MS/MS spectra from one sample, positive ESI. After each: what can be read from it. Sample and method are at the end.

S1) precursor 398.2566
85.029,999 C4H5O2+
398.254,855 precursor
81.070,274 C6H9+
60.081,248 C3H10N+
95.086,205 C7H11+
93.070,161 C7H9+
107.086,159 C8H11+
173.133,136 C13H17+
219.138,125 C14H19O2+
159.117,114 C12H15+
Tentatively the lipid CAR 14:3;O2 (C21H35NO6, [M+H]+). It comes off at 3.6 min.

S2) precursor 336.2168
85.029,999 C4H5O2+
336.217,721 precursor
157.101,587 C12H13+
133.101,200 C10H13+
147.117,180 C11H15+
60.081,174 C3H10N+
175.112,90 C12H15O+
105.070,89 C8H9+
142.078,81
144.102,52 C7H14NO2+
Tentatively the lipid CAR 12:4 (C19H29NO4, [M+H]+). It comes off at 3.6 min.

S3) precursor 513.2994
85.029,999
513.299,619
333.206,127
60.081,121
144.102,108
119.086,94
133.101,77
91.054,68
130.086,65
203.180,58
Formula candidates: C26H45N2O6S+ (score 0.41, explains 100%). Low-mass fragments fit 144.102 C7H14NO2+, 133.101 C10H13+, 119.086 C9H11+, 91.054 C7H7+, 85.029 C4H5O2+, 60.081 C3H10N+. Commonly read as 85.029 (the acylcarnitine marker), though other structures fit. It comes off at 3.6 min.

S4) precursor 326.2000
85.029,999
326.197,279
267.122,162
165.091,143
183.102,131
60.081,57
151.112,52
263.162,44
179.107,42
Low-mass fragments fit 151.112 C10H15O+, 85.029 C4H5O2+, 60.081 C3H10N+. Commonly read as 85.029 (the acylcarnitine marker), though other structures fit. It comes off at 3.6 min.

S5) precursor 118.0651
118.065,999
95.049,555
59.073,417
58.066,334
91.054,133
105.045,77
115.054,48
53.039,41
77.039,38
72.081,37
Composition C8H8N+; not identified further. It comes off at 3.6 min.

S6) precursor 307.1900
151.075,999 C9H11O2+
182.118,184
191.107,161 C12H15O2+
163.075,113 C10H11O2+
289.179,62 C18H25O3+ loss of H2O
122.096,56
152.079,43
271.169,43 C18H23O2+ loss of 2 H2O
Tentatively 5'-Carboxy-gamma-chromanol, Cc1c(O)cc2c(c1C)OC(C)(CCCC(C)C(=O)O)CC2 (C18H26O4, [M+H]+). It comes off at 3.6 min.
Chance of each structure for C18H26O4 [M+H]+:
- 5'-Carboxy-gamma-chromanol, Cc1c(O)cc2c(c1C)OC(C)(CCCC(C)C(=O)O)CC2: 0.68
- other: 0.32

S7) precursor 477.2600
345.218,999 C20H29N2O3+
285.196,386 C18H25N2O+
283.242,246 C21H31+
310.179,193 C20H24NO2+
327.206,172 C20H27N2O2+
284.200,143 C19H26NO+
95.086,138 C7H11+
328.189,120 C20H26NO3+
212.071,119 C13H10NO2+
81.070,116 C6H9+
C25H37N2O7+; most likely C25H36N2O7 as [M+H]+. No structure assigned. It comes off at 3.7 min.

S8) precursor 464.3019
289.141,999
335.237,455 C24H31O+
95.086,292 C7H11+
76.040,221 C2H6NO2+
428.280,203 C26H38NO4+ loss of 2 H2O
353.248,199 C24H33O2+
317.226,197 C24H29+
235.169,194 C15H23O2+
81.070,187 C6H9+
410.270,169 C26H36NO3+ loss of 3 H2O
Composition C26H42NO6+; not identified further. It comes off at 3.7 min.

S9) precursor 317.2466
85.029,999 C4H5O2+
86.032,477
263.164,430
149.133,372 C11H17+
299.236,368 C21H31O+ loss of H2O
281.226,366 C21H29+ loss of 2 H2O
87.032,274
317.244,263 precursor
257.165,244
81.070,240 C6H9+
Tentatively pregnenolone, CC(=O)C1CCC2C3CC=C4CC(O)CCC4(C)C3CCC12C (C21H32O2, [M+H]+). It comes off at 3.7 min.
Chance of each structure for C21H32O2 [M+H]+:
- pregnenolone, CC(=O)C1CCC2C3CC=C4CC(O)CCC4(C)C3CCC12C: 0.54
- other: 0.46

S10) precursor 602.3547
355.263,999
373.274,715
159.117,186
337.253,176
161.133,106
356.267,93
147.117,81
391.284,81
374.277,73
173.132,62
Composition C30H52NO11+; not identified further. It comes off at 3.7 min.

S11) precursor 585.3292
355.263,999 C24H35O2+
373.274,459 C24H37O3+
159.117,210 C12H15+
337.253,187
161.132,124 C12H17+
147.117,107 C11H15+
356.266,106
173.133,79 C13H17+
135.117,66 C10H15+
513.286,65 C30H41O7+ loss of H8O4
C30H49O11+; most likely C30H48O11 as [M+H]+. No structure assigned. It comes off at 3.7 min.
Chance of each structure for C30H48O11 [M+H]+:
- hyocholate 6-O-(beta-glucuronate), CC(CCC(=O)O)C1CCC2C3C(O)C(OC4OC(C(=O)O)C(O)C(O)C4O)C4CC(O)CCC4(C)C3CCC12C: 0.08
- CC(CCC(=O)O)C1CCC2C3C(OC4OC(C(=O)O)C(O)C(O)C4O)C(O)C4CC(O)CCC4(C)C3CCC12C: 0.06
- other: 0.86

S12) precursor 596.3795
138.055,999 C7H8NO2+
204.087,978 C8H14NO5+
126.055,612 C6H8NO2+
186.076,402 C8H12NO4+
168.066,398 C8H10NO3+
144.066,202 C6H10NO3+
84.044,124 C4H6NO+
357.279,54 C24H37O2+
222.097,47 C8H16NO6+
98.060,43 C5H8NO+
Tentatively CC(=O)NC1C(OC2CC3C4CCC(C(C)CCC(=O)O)C4(C)CCC3C3(C)CCC(O)CC23)OC(CO)C(O)C1O or a related isomer (C32H53NO9, [M+H]+). It comes off at 3.7 min.
Chance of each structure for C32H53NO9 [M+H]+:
- CC(=O)NC1C(OC2CC3C4CCC(C(C)CCC(=O)O)C4(C)CCC3C3(C)CCC(O)CC23)OC(CO)C(O)C1O: 0.11
- CC(=O)NC1C(OC2CCC3(C)C(C2)CC(O)C2C3CCC3(C)C(C(C)CCC(=O)O)CCC23)OC(CO)C(O)C1O: 0.08
- CC(=O)NC1C(OC2CC3CC(O)CCC3(C)C3CCC4(C)C(C(C)CCC(=O)O)CCC4C23)OC(CO)C(O)C1O: 0.05
- CC(=O)NC1C(OC2CCC3(C)C(CCC4C3CC(O)C3(C)C(C(C)CCC(=O)O)CCC43)C2)OC(CO)C(O)C1O: 0.05
- CC(=O)NC1C(OC2CCC3(C)C(C2)C(O)CC2C4CCC(C(C)CCC(=O)O)C4(C)CCC23)OC(CO)C(O)C1O: 0.04
- other: 0.67

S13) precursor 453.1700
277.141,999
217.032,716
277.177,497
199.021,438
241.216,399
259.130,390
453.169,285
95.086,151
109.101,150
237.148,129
Formula candidates: C21H29N2O7S+ (score 0.23, explains 93%). Low-mass fragments fit 109.101 C8H13+, 95.086 C7H11+. It comes off at 3.7 min.

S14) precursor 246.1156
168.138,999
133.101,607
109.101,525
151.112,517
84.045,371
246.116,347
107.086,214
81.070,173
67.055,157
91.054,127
Formula candidates: C11H20NO3S+ (score 0.84, explains 100%). Top candidate: [M+H]+ of C11H19NO3S. Under C11H20NO3S+: main product ions: 168.138 C10H18NO+, 151.112 C10H15O+, 133.101 C10H13+, 109.101 C8H13+, 107.086 C8H11+, 91.054 C7H7+, 84.045 C4H6NO+, 81.070 C6H9+, 67.055 C5H7+. It comes off at 3.7 min.

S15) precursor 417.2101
223.170,999 C14H23O2+
177.164,983 C13H21+
121.101,869 C9H13+
95.086,647 C7H11+
205.159,589 C14H21O+
187.148,518 C14H19+
93.070,486 C7H9+
81.070,421 C6H9+
417.208,413 precursor
109.101,397 C8H13+
Ion formula probably C20H33O9+. It comes off at 3.7 min.

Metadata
Source: Homo sapiens
MS platform: Q Exactive
Run details: clinical group: healthy; method: C18 positive ESI, Q Exactive; extract: methanol; material: urine
Study: Amerindians UrbanizationGradient
Tags: feces, urine, skin, urban
